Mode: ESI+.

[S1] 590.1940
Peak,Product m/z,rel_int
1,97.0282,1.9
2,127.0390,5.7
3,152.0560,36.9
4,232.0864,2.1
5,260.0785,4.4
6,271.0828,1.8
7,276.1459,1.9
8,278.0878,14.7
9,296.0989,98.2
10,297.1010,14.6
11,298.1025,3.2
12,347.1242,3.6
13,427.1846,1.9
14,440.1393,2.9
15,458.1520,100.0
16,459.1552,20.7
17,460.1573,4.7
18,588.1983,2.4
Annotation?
Neutral losses: C5H8O4 to 458.1520. No confident formula. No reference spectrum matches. Retention time: 0.5 min.

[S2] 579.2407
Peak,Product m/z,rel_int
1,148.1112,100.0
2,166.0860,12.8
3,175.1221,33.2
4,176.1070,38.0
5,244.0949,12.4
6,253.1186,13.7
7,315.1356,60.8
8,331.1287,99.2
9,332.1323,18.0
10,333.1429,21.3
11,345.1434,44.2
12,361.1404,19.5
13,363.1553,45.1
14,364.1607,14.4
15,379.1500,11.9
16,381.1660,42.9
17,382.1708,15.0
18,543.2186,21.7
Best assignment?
Neutral losses: 2 H2O to 543.2186. No confident formula. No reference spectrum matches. Retention time: 0.8 min.

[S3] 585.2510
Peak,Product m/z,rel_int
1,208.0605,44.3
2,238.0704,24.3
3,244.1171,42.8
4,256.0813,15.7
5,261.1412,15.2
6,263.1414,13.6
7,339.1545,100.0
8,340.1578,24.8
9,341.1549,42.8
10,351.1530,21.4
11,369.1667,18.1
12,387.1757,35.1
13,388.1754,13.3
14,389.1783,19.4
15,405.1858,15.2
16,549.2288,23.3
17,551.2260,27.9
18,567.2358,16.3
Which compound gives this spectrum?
C23H41N2O15+; most likely C23H40N2O15 as [M+H]+. No structure assigned. Retention time: 1.2 min.
Peak assignments: 567.2358 C23H39N2O14+; 549.2288 C23H37N2O13+; 405.1858 C17H29N2O9+; 388.1754 C21H26NO6+; 387.1757 C17H27N2O8+; 341.1549 C12H25N2O9+; 263.1414 C19H19O+; 256.0813 C11H14NO6+; 244.1171 C11H18NO5+; 238.0704 C11H12NO5+; 208.0605 C10H10NO4+

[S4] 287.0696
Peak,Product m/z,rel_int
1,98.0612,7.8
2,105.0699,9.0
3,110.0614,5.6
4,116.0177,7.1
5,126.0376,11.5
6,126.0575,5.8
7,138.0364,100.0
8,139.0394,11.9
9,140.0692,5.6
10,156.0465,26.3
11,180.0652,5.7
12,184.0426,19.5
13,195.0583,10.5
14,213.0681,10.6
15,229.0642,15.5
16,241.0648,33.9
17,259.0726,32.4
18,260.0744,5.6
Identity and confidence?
Tentative composition C11H15N2O5S+. Retention time: 0.7 min.
Peak assignments: 259.0726 C10H15N2O4S+; 241.0648 C10H13N2O3S+; 229.0642 C9H13N2O3S+; 213.0681 C9H13N2O2S+; 195.0583 C9H11N2OS+; 184.0426 C8H10NO2S+; 180.0652 C9H10NO3+; 156.0465 C7H10NOS+; 138.0364 C7H8NS+; 126.0376 C6H8NS+; 105.0699 C8H9+; 98.0612 C5H8NO+

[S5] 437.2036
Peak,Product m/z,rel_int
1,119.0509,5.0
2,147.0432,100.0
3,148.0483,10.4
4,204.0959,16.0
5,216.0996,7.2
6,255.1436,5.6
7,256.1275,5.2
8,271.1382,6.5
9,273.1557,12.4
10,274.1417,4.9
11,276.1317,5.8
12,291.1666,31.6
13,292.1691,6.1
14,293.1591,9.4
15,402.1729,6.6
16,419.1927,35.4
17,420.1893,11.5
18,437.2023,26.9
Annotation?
Tentative composition C20H29N4O7+. Retention time: 1.5 min.
Peak assignments: 437.2023 C20H29N4O7+ (precursor); 419.1927 C20H27N4O6+; 291.1666 C11H23N4O5+; 273.1557 C11H21N4O4+; 271.1382 C11H19N4O4+; 256.1275 C11H18N3O4+; 147.0432 C9H7O2+

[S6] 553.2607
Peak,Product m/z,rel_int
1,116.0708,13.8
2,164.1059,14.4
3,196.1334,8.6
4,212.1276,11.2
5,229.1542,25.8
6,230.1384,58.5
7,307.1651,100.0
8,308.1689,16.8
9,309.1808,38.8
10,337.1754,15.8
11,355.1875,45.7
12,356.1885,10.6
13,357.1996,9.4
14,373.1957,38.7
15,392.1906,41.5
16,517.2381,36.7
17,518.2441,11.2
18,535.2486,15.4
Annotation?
Tentative composition C23H41N2O13+. Retention time: 1.1 min.
Peak assignments: 535.2486 C23H39N2O12+; 517.2381 C23H37N2O11+; 392.1906 C17H30NO9+; 373.1957 C17H29N2O7+; 309.1808 C16H25N2O4+; 230.1384 C11H20NO4+; 229.1542 C11H21N2O3+; 212.1276 C11H18NO3+; 196.1334 C11H18NO2+; 164.1059 C10H14NO+; 116.0708 C5H10NO2+

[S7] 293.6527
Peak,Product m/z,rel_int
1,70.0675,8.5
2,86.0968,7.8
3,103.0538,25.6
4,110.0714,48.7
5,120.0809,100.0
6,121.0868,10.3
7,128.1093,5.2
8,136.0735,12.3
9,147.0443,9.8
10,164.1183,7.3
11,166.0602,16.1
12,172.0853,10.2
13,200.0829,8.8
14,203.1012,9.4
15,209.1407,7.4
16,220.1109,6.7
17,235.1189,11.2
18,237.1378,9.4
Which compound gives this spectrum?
Low-mass fragments fit 86.0968 C5H12N+. No confident formula. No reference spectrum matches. Retention time: 1.2 min.

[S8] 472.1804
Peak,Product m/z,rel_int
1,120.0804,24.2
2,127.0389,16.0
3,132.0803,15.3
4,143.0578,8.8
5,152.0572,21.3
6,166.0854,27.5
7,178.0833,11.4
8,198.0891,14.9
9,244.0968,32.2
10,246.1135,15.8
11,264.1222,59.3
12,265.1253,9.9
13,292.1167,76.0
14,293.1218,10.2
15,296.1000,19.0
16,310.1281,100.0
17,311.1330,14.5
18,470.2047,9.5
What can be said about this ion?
Neutral losses: C6H10O5 to 310.1281, C6H12O6 to 292.1167. Low-mass fragments fit 132.0803 C9H10N+, 120.0804 C8H10N+. No confident formula. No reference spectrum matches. Retention time: 0.5 min.

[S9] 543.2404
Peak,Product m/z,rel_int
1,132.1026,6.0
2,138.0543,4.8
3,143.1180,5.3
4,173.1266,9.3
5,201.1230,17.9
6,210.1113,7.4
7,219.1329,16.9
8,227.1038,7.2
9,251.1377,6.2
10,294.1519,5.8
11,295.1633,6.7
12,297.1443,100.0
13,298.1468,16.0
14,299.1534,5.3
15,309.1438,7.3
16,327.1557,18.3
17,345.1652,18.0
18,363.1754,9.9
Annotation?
Neutral losses: C12H20O10 to 219.1329. Low-mass fragments fit 132.1026 C6H14NO2+. No confident formula. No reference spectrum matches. Retention time: 0.6 min.

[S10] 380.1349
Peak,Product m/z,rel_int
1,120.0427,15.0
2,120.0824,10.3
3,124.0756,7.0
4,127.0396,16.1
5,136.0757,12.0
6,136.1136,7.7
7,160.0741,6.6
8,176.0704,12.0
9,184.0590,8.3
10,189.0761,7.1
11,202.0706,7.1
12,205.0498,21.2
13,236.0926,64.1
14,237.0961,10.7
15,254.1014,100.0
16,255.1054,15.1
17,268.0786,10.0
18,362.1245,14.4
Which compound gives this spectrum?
Tentative composition C18H22NO8+. Retention time: 1.0 min.
Peak assignments: 362.1245 C18H20NO7+; 254.1014 C12H16NO5+; 236.0926 C12H14NO4+; 205.0498 C11H9O4+; 202.0706 C8H12NO5+; 189.0761 C8H13O5+; 184.0590 C8H10NO4+; 176.0704 C10H10NO2+; 136.0757 C8H10NO+; 127.0396 C6H7O3+; 124.0756 C7H10NO+

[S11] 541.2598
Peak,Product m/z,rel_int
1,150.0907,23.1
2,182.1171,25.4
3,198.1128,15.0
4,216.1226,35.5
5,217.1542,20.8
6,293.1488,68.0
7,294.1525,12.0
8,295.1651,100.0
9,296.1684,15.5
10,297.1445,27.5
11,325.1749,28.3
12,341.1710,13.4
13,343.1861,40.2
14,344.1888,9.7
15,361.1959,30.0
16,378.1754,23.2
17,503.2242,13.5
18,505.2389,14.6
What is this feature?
Neutral losses: 2 H2O to 505.2389, C6H12O6 to 361.1959, C12H20O10 to 217.1542. Tentative formulas, best first: C22H41N2O13+ 0.38. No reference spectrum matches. Retention time: 0.5 min.

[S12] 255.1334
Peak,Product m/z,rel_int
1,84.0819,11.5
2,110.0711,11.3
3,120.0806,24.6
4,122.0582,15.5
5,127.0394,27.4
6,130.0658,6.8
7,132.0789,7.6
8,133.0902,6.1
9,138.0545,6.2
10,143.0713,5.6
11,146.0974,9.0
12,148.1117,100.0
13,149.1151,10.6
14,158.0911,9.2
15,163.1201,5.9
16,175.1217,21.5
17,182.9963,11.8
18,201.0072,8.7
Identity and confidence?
C12H19N2O4+; most likely C12H18N2O4 as [M+H]+. No structure assigned. Retention time: 0.8 min.
Possible structures for C12H18N2O4 [M+H]+ (probability): pyrraline, NC(CCCCn1c(C=O)ccc1CO)C(=O)O 0.30; other 0.70
Peak assignments: 175.1217 C11H15N2+; 148.1117 C10H14N+; 146.0974 C10H12N+; 143.0713 C7H11O3+; 138.0545 C7H8NO2+; 130.0658 C9H8N+; 127.0394 C6H7O3+; 120.0806 C8H10N+; 84.0819 C5H10N+

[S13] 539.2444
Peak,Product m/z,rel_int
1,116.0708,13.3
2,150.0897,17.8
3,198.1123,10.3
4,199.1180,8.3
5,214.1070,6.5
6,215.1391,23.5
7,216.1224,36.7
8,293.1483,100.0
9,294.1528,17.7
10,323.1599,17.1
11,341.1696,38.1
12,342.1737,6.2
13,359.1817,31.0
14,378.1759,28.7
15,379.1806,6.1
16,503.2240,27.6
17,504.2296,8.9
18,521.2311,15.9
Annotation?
C22H39N2O13+; most likely C22H38N2O13 as [M+H]+. No structure assigned. Retention time: 0.7 min.
Peak assignments: 521.2311 C22H37N2O12+; 503.2240 C22H35N2O11+; 378.1759 C16H28NO9+; 359.1817 C16H27N2O7+; 341.1696 C16H25N2O6+; 293.1483 C15H21N2O4+; 216.1224 C10H18NO4+; 215.1391 C10H19N2O3+; 214.1070 C10H16NO4+; 198.1123 C10H16NO3+; 116.0708 C5H10NO2+

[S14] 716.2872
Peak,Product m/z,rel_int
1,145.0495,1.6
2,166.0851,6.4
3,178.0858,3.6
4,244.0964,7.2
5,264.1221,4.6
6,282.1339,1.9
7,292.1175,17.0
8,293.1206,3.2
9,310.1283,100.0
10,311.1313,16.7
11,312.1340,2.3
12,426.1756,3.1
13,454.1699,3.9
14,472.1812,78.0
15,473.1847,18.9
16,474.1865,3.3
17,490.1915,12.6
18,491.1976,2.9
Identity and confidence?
Tentative formulas, best first: C43H42NO9+ 0.11. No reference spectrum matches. Retention time: 0.6 min.

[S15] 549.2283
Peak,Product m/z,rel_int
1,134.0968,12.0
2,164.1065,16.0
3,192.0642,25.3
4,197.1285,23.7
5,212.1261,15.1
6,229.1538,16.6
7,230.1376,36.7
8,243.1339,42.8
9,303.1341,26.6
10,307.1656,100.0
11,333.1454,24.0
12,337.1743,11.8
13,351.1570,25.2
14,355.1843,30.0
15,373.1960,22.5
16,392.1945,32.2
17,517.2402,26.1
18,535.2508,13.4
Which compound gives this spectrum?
Neutral losses: C6H8O6 to 373.1960. Low-mass fragments fit 134.0968 C9H12N+. No confident formula. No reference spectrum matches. Retention time: 1.2 min.

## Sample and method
Source given for the study: food metagenome
MS platform: maXis
Study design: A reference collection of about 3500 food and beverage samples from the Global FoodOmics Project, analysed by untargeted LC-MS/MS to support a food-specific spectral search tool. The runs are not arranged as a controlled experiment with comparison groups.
Extract: ethanol
Material: food and beverage
Method: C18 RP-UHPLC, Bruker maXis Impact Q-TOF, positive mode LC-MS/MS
Study: Global Foodomics dataset 3500
